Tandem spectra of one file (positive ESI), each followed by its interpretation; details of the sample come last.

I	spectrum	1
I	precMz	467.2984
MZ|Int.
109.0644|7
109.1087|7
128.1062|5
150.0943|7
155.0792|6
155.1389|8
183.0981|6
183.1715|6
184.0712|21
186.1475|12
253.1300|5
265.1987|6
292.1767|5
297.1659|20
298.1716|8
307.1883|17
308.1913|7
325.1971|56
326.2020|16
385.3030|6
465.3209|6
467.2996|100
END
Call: Not annotated. RT = 477 s

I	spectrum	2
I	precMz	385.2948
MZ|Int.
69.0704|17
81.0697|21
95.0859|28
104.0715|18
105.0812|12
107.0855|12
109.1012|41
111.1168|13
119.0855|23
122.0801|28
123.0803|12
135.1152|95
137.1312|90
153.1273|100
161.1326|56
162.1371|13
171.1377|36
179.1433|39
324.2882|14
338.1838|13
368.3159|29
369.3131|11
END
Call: Tentative composition C22H41O5+. Estimated probability 0.72. RT = 461 s.
Peak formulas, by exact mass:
  m/z 69.0704 C5H9+
  m/z 81.0697 C6H9+
  m/z 95.0859 C7H11+
  m/z 107.0855 C8H11+
  m/z 109.1012 C8H13+
  m/z 111.1168 C8H15+
  m/z 119.0855 C9H11+
  m/z 123.0803 C8H11O+
  m/z 135.1152 C10H15+
  m/z 137.1312 C10H17+
  m/z 153.1273 C10H17O+
  m/z 161.1326 C12H17+
  m/z 171.1377 C10H19O2+
  m/z 179.1433 C12H19O+

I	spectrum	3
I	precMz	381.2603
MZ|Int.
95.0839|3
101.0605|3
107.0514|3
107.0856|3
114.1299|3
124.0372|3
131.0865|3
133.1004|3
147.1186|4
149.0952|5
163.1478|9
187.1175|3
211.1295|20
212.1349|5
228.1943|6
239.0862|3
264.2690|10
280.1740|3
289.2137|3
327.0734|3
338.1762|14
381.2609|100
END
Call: Tentative composition C20H38NaO5+. This scan alone may not settle the call. Estimated probability 0.69. RT = 467 s.
Peak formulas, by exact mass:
  m/z 101.0605 C5H9O2+
  m/z 107.0856 C8H11+
  m/z 133.1004 C10H13+
  m/z 149.0952 C10H13O+
  m/z 163.1478 C12H19+
  m/z 211.1295 C10H20NaO3+ (loss of C10H18O2)
  m/z 239.0862 C10H16NaO5+ (loss of C10H22)
  m/z 381.2609 precursor

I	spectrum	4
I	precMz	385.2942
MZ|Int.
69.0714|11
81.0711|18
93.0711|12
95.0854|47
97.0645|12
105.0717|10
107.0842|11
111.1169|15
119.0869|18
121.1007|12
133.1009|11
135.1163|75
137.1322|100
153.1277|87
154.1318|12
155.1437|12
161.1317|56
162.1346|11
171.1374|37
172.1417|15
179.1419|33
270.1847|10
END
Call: Tentative composition C22H41O5+. Estimated probability 0.72. RT = 459 s.
Peak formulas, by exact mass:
  m/z 95.0854 C7H11+
  m/z 97.0645 C6H9O+
  m/z 107.0842 C8H11+
  m/z 111.1169 C8H15+
  m/z 121.1007 C9H13+
  m/z 133.1009 C10H13+
  m/z 135.1163 C10H15+
  m/z 137.1322 C10H17+
  m/z 153.1277 C10H17O+
  m/z 155.1437 C10H19O+
  m/z 161.1317 C12H17+
  m/z 171.1374 C10H19O2+
  m/z 179.1419 C12H19O+

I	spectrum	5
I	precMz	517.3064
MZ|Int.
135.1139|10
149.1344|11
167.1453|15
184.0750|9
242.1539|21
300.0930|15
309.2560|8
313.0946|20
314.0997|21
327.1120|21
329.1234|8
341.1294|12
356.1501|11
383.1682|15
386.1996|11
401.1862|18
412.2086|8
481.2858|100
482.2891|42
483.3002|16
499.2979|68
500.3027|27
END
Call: Mass differences fit H2O to 499.2979, 2 H2O to 481.2858. RT = 455 s

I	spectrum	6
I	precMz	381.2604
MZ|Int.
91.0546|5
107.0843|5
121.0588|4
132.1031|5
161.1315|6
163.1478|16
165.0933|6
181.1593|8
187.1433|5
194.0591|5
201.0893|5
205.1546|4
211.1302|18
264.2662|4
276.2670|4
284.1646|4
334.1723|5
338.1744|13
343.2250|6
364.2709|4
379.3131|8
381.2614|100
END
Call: Tentative composition C20H38NaO5+. This scan alone may not settle the call. RT = 465 s

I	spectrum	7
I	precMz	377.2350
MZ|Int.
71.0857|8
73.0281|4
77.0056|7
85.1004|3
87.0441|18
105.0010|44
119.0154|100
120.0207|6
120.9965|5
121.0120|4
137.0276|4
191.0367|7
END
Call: C19H37O5S+; most likely C19H36O5S as [M+H]+. No structure assigned. Likely class: Carboxylic acids and derivatives. Estimated probability 0.89. RT = 457 s.
Peak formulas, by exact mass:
  m/z 71.0857 C5H11+
  m/z 77.0056 C2H5OS+
  m/z 87.0441 C4H7O2+
  m/z 105.0010 C3H5O2S+
  m/z 119.0154 C4H7O2S+
  m/z 121.0120 C3H5O5+
  m/z 191.0367 C7H11O4S+ (loss of C12H26O)

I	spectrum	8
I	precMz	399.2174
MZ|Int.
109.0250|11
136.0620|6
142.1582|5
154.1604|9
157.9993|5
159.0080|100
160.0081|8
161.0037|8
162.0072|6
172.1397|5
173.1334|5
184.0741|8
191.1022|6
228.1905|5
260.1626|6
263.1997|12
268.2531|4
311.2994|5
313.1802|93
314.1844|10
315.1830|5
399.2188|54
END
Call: Tentative composition C19H36NaO5S+. This scan alone may not settle the call. Estimated probability 0.69. RT = 454 s.
Peak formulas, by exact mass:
  m/z 109.0250 C4H6NaO2+
  m/z 191.1022 C10H16NaO2+
  m/z 263.1997 C17H27O2+ (loss of C2H9NaO3S)
  m/z 399.2188 precursor

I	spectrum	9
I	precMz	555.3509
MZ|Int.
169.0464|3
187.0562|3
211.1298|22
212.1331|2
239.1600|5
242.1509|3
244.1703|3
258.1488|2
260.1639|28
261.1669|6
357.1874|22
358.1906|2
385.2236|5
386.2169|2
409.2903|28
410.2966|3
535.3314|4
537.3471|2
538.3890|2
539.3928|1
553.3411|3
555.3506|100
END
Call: Tentatively CCCCCCCCCC(CC(=O)O)OC(=O)CC(CCCCCCC)OC1OC(C)C(O)C(O)C1O or a related isomer (C28H52O9, [M+Na]+). Likely class: Fatty Acyls. Estimated probability 0.52. RT = 480 s.
Candidates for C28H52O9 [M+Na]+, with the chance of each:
  10% CCCCCCCCCC(CC(=O)O)OC(=O)CC(CCCCCCC)OC1OC(C)C(O)C(O)C1O
  6% CCCCCCCCCC(CC(=O)OC(CCCCCCC)CC(=O)O)OC1OC(C)C(O)C(O)C1O
  84% something else
Peak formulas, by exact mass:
  m/z 169.0464 C6H10NaO4+
  m/z 187.0562 C6H12NaO5+
  m/z 211.1298 C10H20NaO3+
  m/z 239.1600 C12H24NaO3+
  m/z 385.2236 C20H33O7+ (loss of C8H19NaO2)
  m/z 409.2903 C22H42NaO5+ (loss of C6H10O4)
  m/z 555.3506 precursor

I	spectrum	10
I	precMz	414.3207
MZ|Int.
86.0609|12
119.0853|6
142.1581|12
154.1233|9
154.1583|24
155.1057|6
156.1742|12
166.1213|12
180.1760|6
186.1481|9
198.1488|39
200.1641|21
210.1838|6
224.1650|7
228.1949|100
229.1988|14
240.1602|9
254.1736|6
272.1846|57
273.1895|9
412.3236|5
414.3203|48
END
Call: Tentative formulas, best first: C23H44NO5+ (88% of fragment height). If right, neutral C23H43NO5, [M+H]+. Under C23H44NO5+: main product ions: 272.1846 C14H26NO4+, 254.1736 C14H24NO3+, 240.1602 C13H22NO3+, 228.1949 C13H26NO2+, 224.1650 C13H22NO2+, 210.1838 C13H24NO+, 200.1641 C11H22NO2+, 198.1488 C11H20NO2+, 186.1481 C10H20NO2+, 166.1213 C10H16NO+, 156.1742 C10H22N+, 155.1057 C9H15O2+, 154.1583 C10H20N+, 154.1233 C9H16NO+, 142.1581 C9H20N+, 119.0853 C9H11+, 86.0609 C4H8NO+. RT = 472 s

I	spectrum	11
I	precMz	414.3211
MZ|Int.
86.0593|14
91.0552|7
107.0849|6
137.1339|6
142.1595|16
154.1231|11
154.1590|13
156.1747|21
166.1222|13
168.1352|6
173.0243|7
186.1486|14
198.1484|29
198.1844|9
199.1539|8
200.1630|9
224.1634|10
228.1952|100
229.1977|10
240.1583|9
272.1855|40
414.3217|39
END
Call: Tentative formulas, best first: C23H44NO5+ (86% of fragment height). If right, neutral C23H43NO5, [M+H]+. Under C23H44NO5+: fragments: 272.1855 C14H26NO4+, 240.1583 C13H22NO3+, 228.1952 C13H26NO2+, 224.1634 C13H22NO2+, 200.1630 C11H22NO2+, 198.1844 C12H24NO+, 198.1484 C11H20NO2+, 186.1486 C10H20NO2+, 166.1222 C10H16NO+, 156.1747 C10H22N+, 154.1590 C10H20N+, 154.1231 C9H16NO+, 142.1595 C9H20N+, 107.0849 C8H11+, 91.0552 C7H7+, 86.0593 C4H8NO+. RT = 474 s

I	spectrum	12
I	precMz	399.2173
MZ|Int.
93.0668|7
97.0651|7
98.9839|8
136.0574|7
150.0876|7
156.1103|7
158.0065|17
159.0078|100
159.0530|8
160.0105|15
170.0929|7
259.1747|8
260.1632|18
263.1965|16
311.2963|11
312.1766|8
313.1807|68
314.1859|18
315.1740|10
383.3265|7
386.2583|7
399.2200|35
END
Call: Tentative composition C24H31O5+. This scan alone may not settle the call. Estimated probability 0.78. RT = 457 s.
Peak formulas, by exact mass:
  m/z 97.0651 C6H9O+
  m/z 313.1807 C20H25O3+ (loss of C4H6O2)
  m/z 315.1740 C23H23O+ (loss of CH8O4)

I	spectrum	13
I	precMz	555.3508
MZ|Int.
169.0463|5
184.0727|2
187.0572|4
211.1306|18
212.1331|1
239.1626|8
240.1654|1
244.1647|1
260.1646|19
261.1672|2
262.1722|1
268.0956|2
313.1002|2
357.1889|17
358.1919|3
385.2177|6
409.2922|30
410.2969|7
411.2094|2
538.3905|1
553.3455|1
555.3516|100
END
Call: Tentatively CCCCCCCCCC(CC(=O)O)OC(=O)CC(CCCCCCC)OC1OC(C)C(O)C(O)C1O or a related isomer (C28H52O9, [M+Na]+). Likely class: Fatty Acyls. Estimated probability 0.52. RT = 479 s.
Candidates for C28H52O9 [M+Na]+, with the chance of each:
  10% CCCCCCCCCC(CC(=O)O)OC(=O)CC(CCCCCCC)OC1OC(C)C(O)C(O)C1O
  6% CCCCCCCCCC(CC(=O)OC(CCCCCCC)CC(=O)O)OC1OC(C)C(O)C(O)C1O
  84% something else
Peak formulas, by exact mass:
  m/z 169.0463 C6H10NaO4+
  m/z 187.0572 C6H12NaO5+

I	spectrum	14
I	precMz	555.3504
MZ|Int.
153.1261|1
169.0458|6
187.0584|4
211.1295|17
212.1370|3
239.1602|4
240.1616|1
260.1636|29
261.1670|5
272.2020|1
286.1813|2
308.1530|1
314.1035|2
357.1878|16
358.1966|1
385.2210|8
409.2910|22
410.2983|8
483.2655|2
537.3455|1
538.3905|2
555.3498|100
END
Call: The ion is C28H52NaO9+. Likely class: Fatty Acyls. Estimated probability 0.97. RT = 484 s.
Peak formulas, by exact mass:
  m/z 153.1261 C10H17O+
  m/z 169.0458 C6H10NaO4+
  m/z 211.1295 C10H20NaO3+
  m/z 239.1602 C12H24NaO3+
  m/z 409.2910 C22H42NaO5+ (loss of C6H10O4)
  m/z 555.3498 precursor

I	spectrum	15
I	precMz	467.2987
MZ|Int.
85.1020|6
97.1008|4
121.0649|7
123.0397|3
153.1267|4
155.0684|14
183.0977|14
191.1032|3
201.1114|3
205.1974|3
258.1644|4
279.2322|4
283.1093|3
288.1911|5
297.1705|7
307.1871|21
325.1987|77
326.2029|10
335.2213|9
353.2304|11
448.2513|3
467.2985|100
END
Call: Small ions: 97.1008 C7H13+, 85.1020 C6H13+. RT = 479 s

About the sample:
Species: Pseudomonas aeruginosa
Acquired on: impact
This injection: strain: PAO1; porcine gastric mucin % w/v: 0.5; medium: Soothill artificial sputum medium; setting: static 24-well plate, 37 C; time: 72 h
Project: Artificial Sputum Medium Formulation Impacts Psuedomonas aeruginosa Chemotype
Keywords: artificial sputum medium, ASM, Biofilm
